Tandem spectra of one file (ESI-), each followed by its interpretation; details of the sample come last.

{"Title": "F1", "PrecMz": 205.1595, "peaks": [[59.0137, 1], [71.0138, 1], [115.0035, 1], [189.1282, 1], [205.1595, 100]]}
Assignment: Likely formula C14H22O ([M-H]-, ion C14H21O-). Collision energy 27.5.

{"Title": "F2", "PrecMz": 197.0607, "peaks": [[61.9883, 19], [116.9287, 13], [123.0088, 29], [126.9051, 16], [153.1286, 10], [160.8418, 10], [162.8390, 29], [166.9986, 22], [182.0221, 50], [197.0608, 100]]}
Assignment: Ion formula probably C13H9O2-. Some main peaks are unassigned, so the spectrum may be mixed. Collision energy 27.5.

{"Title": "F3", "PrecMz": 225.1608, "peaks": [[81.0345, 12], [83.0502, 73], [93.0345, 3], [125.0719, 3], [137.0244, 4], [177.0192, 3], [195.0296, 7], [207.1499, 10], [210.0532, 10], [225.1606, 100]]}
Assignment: Neutral losses: H2O to 207.1499. By mass alone: 83.0502 C5H7O-, 81.0345 C5H5O-. No formula scored well. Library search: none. Collision energy 27.5.

{"Title": "F4", "PrecMz": 203.0020, "peaks": [[59.0138, 88, "C2H3O2- (loss of C5H4O3S)"], [72.0091, 12], [74.0247, 17], [96.9601, 42, "HO4S- (loss of C7H6O)"], [103.9203, 23], [116.0506, 60], [121.0296, 47, "C7H5O2- (loss of H2O3S)"], [123.0452, 100, "C7H7O2- (loss of SO3)"], [142.0662, 15], [203.0020, 52, "C7H7O5S- (precursor)"]]}
Assignment: Likely formula C7H8O5S ([M-H]-, ion C7H7O5S-). Collision energy 27.5.

{"Title": "F5", "PrecMz": 169.0869, "peaks": [[69.0346, 17, "C4H5O- (loss of C5H8O2)"], [97.0295, 9, "C5H5O2- (loss of C4H8O)"], [123.0816, 11, "C8H11O- (loss of CH2O2)"], [125.0245, 30, "C6H5O3- (loss of C3H8)"], [125.0609, 15, "C7H9O2- (loss of C2H4O)"], [125.0972, 49, "C8H13O- (loss of CO2)"], [139.0036, 36], [141.0920, 19, "C8H13O2- (loss of CO)"], [151.0763, 20, "C9H11O2- (loss of H2O)"], [169.0869, 100, "C9H13O3- (precursor)"]]}
Assignment: Ion formula probably C9H13O3-. The call may need more than this one scan. Collision energy 27.5.

{"Title": "F6", "PrecMz": 179.0349, "peaks": [[134.0374, 5], [135.0452, 100, "C8H7O2- (loss of CO2)"], [179.0349, 21, "C9H7O4- (precursor)"]]}
Assignment: [M-H]- of C9H8O4, probably Caffeic acid, O=C(O)C=Cc1ccc(O)c(O)c1. Likely class: Cinnamic acids and derivatives. Collision energy 27.5.
Ranked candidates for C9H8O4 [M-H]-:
- Caffeic acid, O=C(O)C=Cc1ccc(O)c(O)c1: 0.87
- not listed: 0.13

{"Title": "F7", "PrecMz": 211.1338, "peaks": [[61.9884, 1], [69.0344, 1, "C4H5O- (loss of C8H14O2)"], [156.8197, 1], [167.1077, 1, "C10H15O2- (loss of C2H4O)"], [167.1439, 2, "C11H19O- (loss of CO2)"], [183.1389, 12, "C11H19O2- (loss of CO)"], [193.1234, 4, "C12H17O2- (loss of H2O)"], [211.1338, 100, "C12H19O3- (precursor)"]]}
Assignment: Probably FA 12:2;O, C12H20O3, as [M-H]-. Collision energy 27.5.

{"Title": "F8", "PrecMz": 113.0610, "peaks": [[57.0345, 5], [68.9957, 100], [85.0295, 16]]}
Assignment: Likely formula C6H10O2 ([M-H]-, ion C6H9O2-). Some main peaks are unassigned, so the spectrum may be mixed. Collision energy 27.5.

{"Title": "F9", "PrecMz": 209.0819, "peaks": [[83.0502, 5, "C5H7O- (loss of C6H6O3)"], [121.0295, 42, "C7H5O2- (loss of C4H8O2)"], [123.0451, 4, "C7H7O2- (loss of C4H6O2)"], [151.0400, 24, "C8H7O3- (loss of C3H6O)"], [163.1126, 4], [179.0348, 97, "C9H7O4- (loss of C2H6)"], [194.0582, 100, "C10H10O4-•"], [209.0822, 34, "C11H13O4- (precursor)"]]}
Assignment: [M-H]- of C11H14O4; best candidate, uncertain: Sinapyl alcohol, COc1cc(C=CCO)cc(OC)c1O. Collision energy 27.5.
Ranked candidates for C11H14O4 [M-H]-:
- Sinapyl alcohol, COc1cc(C=CCO)cc(OC)c1O: 0.60
- Propiosyringone, CCC(=O)c1cc(OC)c(O)c(OC)c1: 0.04
- not listed: 0.36

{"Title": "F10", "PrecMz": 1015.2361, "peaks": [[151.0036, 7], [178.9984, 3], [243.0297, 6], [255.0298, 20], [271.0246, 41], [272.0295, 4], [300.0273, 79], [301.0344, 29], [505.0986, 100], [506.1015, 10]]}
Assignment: Ion formula probably C46H47O26-. Collision energy 27.5.

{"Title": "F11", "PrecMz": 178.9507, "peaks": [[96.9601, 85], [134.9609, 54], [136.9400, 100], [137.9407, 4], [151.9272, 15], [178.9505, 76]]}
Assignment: Likely inorganic or metal-containing ion. Collision energy 27.5.

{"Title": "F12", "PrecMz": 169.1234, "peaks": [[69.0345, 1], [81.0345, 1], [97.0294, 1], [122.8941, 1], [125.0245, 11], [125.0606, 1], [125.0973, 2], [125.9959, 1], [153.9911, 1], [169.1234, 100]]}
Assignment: Likely formula C10H18O2 ([M-H]-, ion C10H17O2-). Collision energy 27.5.

{"Title": "F13", "PrecMz": 152.0353, "peaks": [[66.0348, 21, "C4H4N- (loss of C3H2O3)"], [108.0218, 10, "C6H4O2-•"], [109.0296, 11, "C6H5O2- (loss of HNCO)"], [110.0008, 2], [122.0374, 37], [123.0463, 2], [137.0200, 3], [137.9959, 2], [152.0352, 100, "C7H6NO3- (precursor)"]]}
Assignment: Composition C7H6NO3-; not identified further. Collision energy 27.5.

{"Title": "F14", "PrecMz": 131.0714, "peaks": [[59.0137, 17, "C2H3O2- (loss of C4H8O)"], [68.9980, 15, "C3HO2- (loss of C3H10O)"], [71.0138, 51, "C3H3O2- (loss of C3H8O)"], [73.0294, 91, "C3H5O2- (loss of C3H6O)"], [75.0087, 79, "C2H3O3- (loss of C4H8)"], [85.0295, 37, "C4H5O2- (loss of C2H6O)"], [85.0660, 20, "C5H9O- (loss of CH2O2)"], [87.0451, 73, "C4H7O2- (loss of C2H4O)"], [113.0245, 12], [131.0714, 100, "C6H11O3- (precursor)"]]}
Assignment: Ion formula probably C6H11O3-. The call may need more than this one scan. Collision energy 27.5.

{"Title": "F15", "PrecMz": 203.0925, "peaks": [[59.0138, 100, "C2H3O2- (loss of C7H12O3)"], [99.0816, 7, "C6H11O- (loss of C3H4O4)"], [143.0712, 5, "C7H11O3- (loss of C2H4O2)"]]}
Assignment: Likely formula C9H16O5 ([M-H]-, ion C9H15O5-). Collision energy 27.5.

{"Title": "F16", "PrecMz": 209.0455, "peaks": [[120.0219, 3], [121.0295, 100, "C7H5O2- (loss of C3H4O3)"], [209.0455, 16, "C10H9O5- (precursor)"]]}
Assignment: [M-H]- of C10H10O5; best candidate, uncertain: 4-[(2-hydroxyethoxy)carbonyl]benzoic acid, O=C(O)c1ccc(C(=O)OCCO)cc1. Likely class: Benzene and substituted derivatives. Collision energy 27.5.
Ranked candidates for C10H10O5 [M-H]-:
- 4-[(2-hydroxyethoxy)carbonyl]benzoic acid, O=C(O)c1ccc(C(=O)OCCO)cc1: 0.51
- not listed: 0.49

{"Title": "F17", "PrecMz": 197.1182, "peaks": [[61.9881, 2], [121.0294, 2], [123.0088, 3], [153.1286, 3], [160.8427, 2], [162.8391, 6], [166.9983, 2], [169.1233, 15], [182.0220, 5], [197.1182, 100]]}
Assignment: Composition C11H17O3-; not identified further. Collision energy 27.5.

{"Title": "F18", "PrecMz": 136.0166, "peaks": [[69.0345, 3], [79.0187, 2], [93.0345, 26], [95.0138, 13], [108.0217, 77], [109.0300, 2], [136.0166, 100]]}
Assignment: Neutral losses: CO to 108.0217. By mass alone: 95.0138 C5H3O2-. No formula scored well. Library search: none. Collision energy 27.5.

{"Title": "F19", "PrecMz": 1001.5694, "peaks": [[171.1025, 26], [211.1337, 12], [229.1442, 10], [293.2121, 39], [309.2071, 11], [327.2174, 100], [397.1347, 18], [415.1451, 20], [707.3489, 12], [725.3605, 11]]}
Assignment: No formula scored well. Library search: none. Collision energy 27.5.

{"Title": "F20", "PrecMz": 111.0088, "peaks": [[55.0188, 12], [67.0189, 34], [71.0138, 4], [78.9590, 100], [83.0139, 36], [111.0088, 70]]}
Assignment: Likely formula C5H4O3 ([M-H]-, ion C5H3O3-). Collision energy 27.5.

{"Title": "F21", "PrecMz": 115.0037, "peaks": [[59.0137, 9, "C2H3O2- acetate or sugar cross-ring ion"], [71.0138, 100, "C3H3O2- (loss of CO2)"], [71.5007, 4], [104.8094, 3], [115.0036, 15, "C4H3O4- (precursor)"]]}
Assignment: [M-H]- of C4H4O4, probably Fumaric acid, O=C(O)C=CC(=O)O. Collision energy 27.5.
Ranked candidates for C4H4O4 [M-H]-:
- Fumaric acid, O=C(O)C=CC(=O)O: 0.81
- not listed: 0.19

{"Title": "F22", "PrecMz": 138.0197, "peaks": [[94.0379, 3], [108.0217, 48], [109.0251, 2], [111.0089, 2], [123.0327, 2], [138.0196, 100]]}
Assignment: Likely formula C6H5NO3 ([M-H]-, ion C6H4NO3-). Collision energy 27.5.

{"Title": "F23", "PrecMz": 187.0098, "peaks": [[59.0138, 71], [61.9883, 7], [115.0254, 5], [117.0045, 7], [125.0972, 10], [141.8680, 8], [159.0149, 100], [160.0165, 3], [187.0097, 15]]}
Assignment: Neutral losses: CO to 159.0149. No formula scored well. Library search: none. Collision energy 27.5.

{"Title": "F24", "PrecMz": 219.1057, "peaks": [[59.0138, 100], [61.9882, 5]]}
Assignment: By mass alone: 59.0138 C2H3O2-. Ranked ion formulas (unconfirmed): C10H19O3S-, score 0.43. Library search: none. Collision energy 27.5.

{"Title": "F25", "PrecMz": 215.1287, "peaks": [[59.0137, 3, "C2H3O2- (loss of C9H16O2)"], [89.0244, 2], [122.8942, 7], [144.0092, 5], [153.1285, 45, "C10H17O- (loss of CH2O3)"], [172.0532, 3], [186.8979, 5], [197.1182, 54, "C11H17O3- (loss of H2O)"], [200.0477, 25], [215.1285, 100, "C11H19O4- (precursor)"]]}
Assignment: [M-H]- of C11H20O4; best candidate, uncertain: Undecanedioic acid, O=C(O)CCCCCCCCCC(=O)O. Likely class: Fatty Acyls. Collision energy 27.5.
Ranked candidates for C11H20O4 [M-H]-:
- Undecanedioic acid, O=C(O)CCCCCCCCCC(=O)O: 0.57
- not listed: 0.43

{"Title": "F26", "PrecMz": 160.0616, "peaks": [[58.0298, 10, "C2H4NO- (loss of C4H6O3)"], [59.0138, 19, "C2H3O2- (loss of C4H7NO2)"], [71.0138, 20, "C3H3O2- (loss of C3H7NO2)"], [74.0247, 12, "C2H4NO2- (loss of C4H6O2)"], [84.0454, 27, "C4H6NO- (loss of C2H4O3)"], [85.0295, 23, "C4H5O2- (loss of C2H5NO2)"], [88.0404, 100, "C3H6NO2- (loss of C3H4O2)"], [98.0611, 10, "C5H8NO- (loss of CH2O3)"], [130.0510, 24, "C5H8NO3- (loss of CH2O)"], [160.0614, 22, "C6H10NO4- (precursor)"]]}
Assignment: Likely formula C6H11NO4 ([M-H]-, ion C6H10NO4-). The call may need more than this one scan. Collision energy 27.5.
Ranked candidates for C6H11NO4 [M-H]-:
- 3-hydroxy-2-(propanoylamino)propanoic acid, CCC(=O)NC(CO)C(=O)O (in silico): 0.15
- not listed: 0.85

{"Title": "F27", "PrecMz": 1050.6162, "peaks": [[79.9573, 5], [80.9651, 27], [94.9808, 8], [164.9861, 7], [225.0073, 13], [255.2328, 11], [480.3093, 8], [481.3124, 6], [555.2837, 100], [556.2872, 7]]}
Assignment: Ion formula probably C51H94N3O15P2-. Some main peaks are unassigned, so the spectrum may be mixed. Collision energy 27.5.

{"Title": "F28", "PrecMz": 117.0194, "peaks": [[73.0295, 100, "C3H5O2- (loss of CO2)"], [99.0088, 8, "C4H3O3- (loss of H2O)"], [117.0195, 18, "C4H5O4- (precursor)"]]}
Assignment: [M-H]- of C4H6O4, probably Succinic acid, O=C(O)CCC(=O)O. Collision energy 27.5.
Ranked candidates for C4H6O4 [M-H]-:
- Succinic acid, O=C(O)CCC(=O)O: 0.73
- not listed: 0.27

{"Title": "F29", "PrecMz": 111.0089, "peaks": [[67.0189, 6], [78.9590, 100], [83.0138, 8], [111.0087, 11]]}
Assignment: Likely formula C5H4O3 ([M-H]-, ion C5H3O3-). Some main peaks are unassigned, so the spectrum may be mixed. Collision energy 27.5.

{"Title": "F30", "PrecMz": 1045.2976, "peaks": [[132.0217, 38], [133.0298, 5, "C8H5O2-"], [134.0373, 17, "C8H6O2-•"], [160.0165, 100], [161.0243, 11, "C9H5O3-"], [175.0399, 70, "C10H7O3-"], [193.0504, 12, "C10H9O4-"], [851.2397, 16, "C49H39O14- (loss of C3H14O9)"], [869.2503, 13, "C49H41O15- (loss of C3H12O8)"], [1045.2979, 37, "C52H53O23- (precursor)"]]}
Assignment: [M-H]- of C52H54O23; a weak lead is COc1cc(C=CC(=O)OCC2OC(CO)(OC3OC(CO)C(O)C(OC(=O)C=Cc4ccc(O)c(OC)c4)C3O)C(OC(=O)C=Cc3ccc(O)c(OC)c3)C2OC(=O)C=Cc2ccc(O)c(OC)c2)ccc1O or something close to it. Collision energy 27.5.
Ranked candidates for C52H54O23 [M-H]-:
- COc1cc(C=CC(=O)OCC2OC(OC3(COC(=O)C=Cc4ccc(O)c(OC)c4)OC(COC(=O)C=Cc4ccc(O)c(OC)c4)C(O)C3OC(=O)C=Cc3ccc(O)c(OC)c3)C(O)C(O)C2O)ccc1O: 0.13
- COc1cc(C=CC(=O)OCC2OC(CO)(OC3OC(CO)C(O)C(OC(=O)C=Cc4ccc(O)c(OC)c4)C3O)C(OC(=O)C=Cc3ccc(O)c(OC)c3)C2OC(=O)C=Cc2ccc(O)c(OC)c2)ccc1O: 0.07
- not listed: 0.80

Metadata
Organism listed for the study: Canna indica
Mass spectrometer: Q Exactive
Title: Reference metabolome of Canna indica, several tissues, redundant spectra removed
